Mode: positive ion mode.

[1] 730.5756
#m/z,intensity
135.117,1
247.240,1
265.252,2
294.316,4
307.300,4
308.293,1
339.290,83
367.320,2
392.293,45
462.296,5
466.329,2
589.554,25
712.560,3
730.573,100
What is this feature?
Tentatively the lipid PE O-36:2 (C41H80NO7P, [M+H]+). Confidence 0.55. Elutes at 451 s.

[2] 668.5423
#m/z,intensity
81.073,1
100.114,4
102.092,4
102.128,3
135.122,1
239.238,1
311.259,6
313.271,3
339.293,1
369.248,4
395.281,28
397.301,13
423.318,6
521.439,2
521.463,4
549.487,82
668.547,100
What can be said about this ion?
Best ion formula, uncertain: C39H74NO7+. Confidence 0.64. Elutes at 440 s.

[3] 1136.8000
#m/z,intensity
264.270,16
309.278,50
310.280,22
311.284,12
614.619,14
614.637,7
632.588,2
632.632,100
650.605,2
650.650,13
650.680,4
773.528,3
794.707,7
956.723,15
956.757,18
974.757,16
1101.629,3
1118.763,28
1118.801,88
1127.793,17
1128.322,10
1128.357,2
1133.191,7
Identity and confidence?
Precursor loses H2O to 1118.801, C6H10O5 to 974.757. Likely formula C60H113NO18 ([M+H]+, ion C60H114NO18+). Confidence 0.92. Elutes at 475 s.
Candidates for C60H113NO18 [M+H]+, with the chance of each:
CCCCCCCCCCCCCC=CC(O)C(COC1OC(CO)C(OC2OC(CO)C(OC3OC(CO)C(O)C(O)C3O)C(O)C2O)C(O)C1O)NC(=O)CCCCCCCCCCCCCCCCCCCCCCC, p=0.08
CCCCCCCCCCCCCC=CC(O)C(COC1OC(CO)C(O)C(OC2OC(CO)C(O)C(O)C2O)C1OC1OC(CO)C(O)C(O)C1O)NC(=O)CCCCCCCCCCCCCCCCCCCCCCC, p=0.06
CCCCCCCCCCCCCC=CC(O)C(COC1OC(COC2OC(CO)C(OC3OC(CO)C(O)C(O)C3O)C(O)C2O)C(O)C(O)C1O)NC(=O)CCCCCCCCCCCCCCCCCCCCCCC, p=0.03
other, p=0.83

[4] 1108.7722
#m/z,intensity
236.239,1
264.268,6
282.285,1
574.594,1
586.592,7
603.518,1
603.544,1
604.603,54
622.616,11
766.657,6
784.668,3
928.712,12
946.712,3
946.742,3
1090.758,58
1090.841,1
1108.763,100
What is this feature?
Precursor loses C6H12O6 to 928.712. Likely formula C58H109NO18 ([M+H]+, ion C58H110NO18+). Confidence 0.98. Elutes at 443 s.
Candidates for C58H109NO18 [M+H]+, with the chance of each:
CCCCCCCCCCCCCC=CC(O)C(COC1OC(COC2OC(CO)C(OC3OC(CO)C(O)C(O)C3O)C(O)C2O)C(O)C(O)C1O)NC(=O)CCCCCCCCCCCCCCCCCCCCC, p=0.14
CCCCCCCCCCCCCC=CC(O)C(COC1OC(CO)C(OC2OC(CO)C(OC3OC(CO)C(O)C(O)C3O)C(O)C2O)C(O)C1O)NC(=O)CCCCCCCCCCCCCCCCCCCCC, p=0.09
CCCCCCCCCCCCCCCCCCCCCCCCCCCCCCCCCC=CC(O)C(COC1OC(CO)C(OC2OC(CO)C(OC3OC(CO)C(O)C(O)C3O)C(O)C2O)C(O)C1O)NC(C)=O, p=0.05
iGb3Cer d18:1/22:0, CCCCCCCCCCCCCC=CC(O)C(COC1OC(CO)C(OC2OC(CO)C(O)C(OC3OC(CO)C(O)C(O)C3O)C2O)C(O)C1O)NC(=O)CCCCCCCCCCCCCCCCCCCCC, p=0.04
other, p=0.68

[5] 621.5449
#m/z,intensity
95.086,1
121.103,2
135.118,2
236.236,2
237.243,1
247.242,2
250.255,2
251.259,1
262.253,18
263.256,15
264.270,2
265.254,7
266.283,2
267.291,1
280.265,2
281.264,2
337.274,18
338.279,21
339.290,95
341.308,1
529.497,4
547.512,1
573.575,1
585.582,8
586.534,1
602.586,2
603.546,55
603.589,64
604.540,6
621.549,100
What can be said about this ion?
Composition C39H73O5+; not identified further. This ion alone may not settle the call. Elutes at 475 s.

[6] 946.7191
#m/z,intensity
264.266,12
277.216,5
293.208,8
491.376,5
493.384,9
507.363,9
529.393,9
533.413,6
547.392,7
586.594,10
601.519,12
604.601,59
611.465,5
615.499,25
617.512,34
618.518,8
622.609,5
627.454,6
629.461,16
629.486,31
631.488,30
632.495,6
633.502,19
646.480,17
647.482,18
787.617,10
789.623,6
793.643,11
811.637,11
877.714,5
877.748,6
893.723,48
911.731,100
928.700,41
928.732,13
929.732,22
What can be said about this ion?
Composition C52H100NO13+; not identified further. This scan alone may not settle the call. Elutes at 454 s.

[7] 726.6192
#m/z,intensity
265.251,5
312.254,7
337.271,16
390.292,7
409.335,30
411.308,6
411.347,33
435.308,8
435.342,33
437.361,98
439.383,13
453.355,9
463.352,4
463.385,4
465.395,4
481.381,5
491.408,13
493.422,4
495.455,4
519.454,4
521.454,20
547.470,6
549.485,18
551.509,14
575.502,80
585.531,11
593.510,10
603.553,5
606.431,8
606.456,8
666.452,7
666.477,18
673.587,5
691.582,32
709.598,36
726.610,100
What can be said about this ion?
Precursor loses NH3 to 709.598, H2O + NH3 to 691.582. No confident formula. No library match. Elutes at 441 s.

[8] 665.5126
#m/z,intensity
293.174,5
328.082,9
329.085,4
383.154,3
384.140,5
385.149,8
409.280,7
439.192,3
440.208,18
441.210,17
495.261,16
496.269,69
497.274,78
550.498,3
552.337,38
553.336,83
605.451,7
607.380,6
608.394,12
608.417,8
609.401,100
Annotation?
Composition C41H70NaO5+; not identified further. This ion alone may not settle the call. Elutes at 445 s.

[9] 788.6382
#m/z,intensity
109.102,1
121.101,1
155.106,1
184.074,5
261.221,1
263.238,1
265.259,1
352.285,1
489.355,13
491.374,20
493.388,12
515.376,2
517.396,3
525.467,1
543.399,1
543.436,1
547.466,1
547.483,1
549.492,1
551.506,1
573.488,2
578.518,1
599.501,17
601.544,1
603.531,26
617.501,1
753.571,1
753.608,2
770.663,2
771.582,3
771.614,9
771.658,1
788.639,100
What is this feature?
Precursor loses NH3 to 771.614. Best ion formula, uncertain: C48H86NO7+. Confidence 0.58. Elutes at 466 s.

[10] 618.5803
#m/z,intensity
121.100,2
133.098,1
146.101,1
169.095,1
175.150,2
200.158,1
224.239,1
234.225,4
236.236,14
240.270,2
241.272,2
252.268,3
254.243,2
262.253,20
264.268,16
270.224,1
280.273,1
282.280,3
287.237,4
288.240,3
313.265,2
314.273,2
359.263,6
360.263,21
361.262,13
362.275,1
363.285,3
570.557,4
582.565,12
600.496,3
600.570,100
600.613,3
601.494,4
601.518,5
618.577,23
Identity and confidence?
Precursor loses H2O to 600.570, 2 H2O to 582.565. Tentative formulas, best first: C40H76NO3+, score 0.92. Top candidate: [M+H]+ of C40H75NO3. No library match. Elutes at 450 s.

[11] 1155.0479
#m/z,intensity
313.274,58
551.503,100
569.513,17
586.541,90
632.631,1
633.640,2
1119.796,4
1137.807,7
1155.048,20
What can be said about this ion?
Composition C70H140NO10+; not identified further. This ion alone may not settle the call. Some main peaks are unassigned, so the spectrum may be mixed. Elutes at 467 s.

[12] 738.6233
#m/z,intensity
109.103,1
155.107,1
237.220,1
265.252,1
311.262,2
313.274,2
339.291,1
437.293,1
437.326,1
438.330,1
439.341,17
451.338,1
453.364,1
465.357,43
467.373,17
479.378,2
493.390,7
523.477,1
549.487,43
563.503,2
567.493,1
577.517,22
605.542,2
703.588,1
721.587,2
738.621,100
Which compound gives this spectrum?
Best ion formula, uncertain: C44H84NO7+. Elutes at 476 s.

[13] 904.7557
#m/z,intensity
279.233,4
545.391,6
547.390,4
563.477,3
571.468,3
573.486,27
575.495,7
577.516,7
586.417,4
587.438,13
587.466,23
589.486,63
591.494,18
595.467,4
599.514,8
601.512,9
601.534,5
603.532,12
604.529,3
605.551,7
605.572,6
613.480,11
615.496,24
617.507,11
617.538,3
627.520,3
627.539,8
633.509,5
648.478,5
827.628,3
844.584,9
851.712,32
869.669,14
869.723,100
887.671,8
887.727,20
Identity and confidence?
Precursor loses H2O + NH3 to 869.723. Best ion formula, uncertain: C55H102NO8+. Elutes at 461 s.

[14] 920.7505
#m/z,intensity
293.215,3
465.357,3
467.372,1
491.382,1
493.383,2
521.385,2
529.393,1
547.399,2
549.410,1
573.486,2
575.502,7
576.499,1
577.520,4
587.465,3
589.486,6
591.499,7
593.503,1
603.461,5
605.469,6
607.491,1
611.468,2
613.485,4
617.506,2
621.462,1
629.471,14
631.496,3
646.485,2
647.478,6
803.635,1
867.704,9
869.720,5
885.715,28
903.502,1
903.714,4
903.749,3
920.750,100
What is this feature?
Precursor loses H2O + NH3 to 885.715. Best ion formula, uncertain: C55H102NO9+. Confidence 0.80. Elutes at 467 s.

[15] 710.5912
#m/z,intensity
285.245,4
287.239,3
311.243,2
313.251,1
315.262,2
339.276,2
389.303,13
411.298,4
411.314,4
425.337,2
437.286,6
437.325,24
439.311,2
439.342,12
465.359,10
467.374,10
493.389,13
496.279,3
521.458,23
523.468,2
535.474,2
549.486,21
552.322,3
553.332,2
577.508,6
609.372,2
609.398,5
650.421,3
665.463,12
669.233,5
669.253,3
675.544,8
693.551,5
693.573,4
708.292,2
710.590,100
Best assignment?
Precursor loses NH3 to 693.573. Best ion formula, uncertain: C42H80NO7+. Elutes at 446 s.

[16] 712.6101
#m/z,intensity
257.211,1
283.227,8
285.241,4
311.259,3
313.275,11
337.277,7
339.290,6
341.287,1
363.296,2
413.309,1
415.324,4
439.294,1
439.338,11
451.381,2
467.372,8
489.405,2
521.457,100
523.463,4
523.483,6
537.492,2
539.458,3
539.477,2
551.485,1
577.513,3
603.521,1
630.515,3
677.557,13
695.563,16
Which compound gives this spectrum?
Best ion formula, uncertain: C42H82NO7+. Elutes at 460 s.

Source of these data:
Source: Homo sapiens
Method: positive ion mode
Material: white adipose tissue
Dose: 1 uM
Time: 7 days
Study: Metabolomics Workbench ST000675 - GNPS - Effects of rosiglitazone treatment on lipid composition
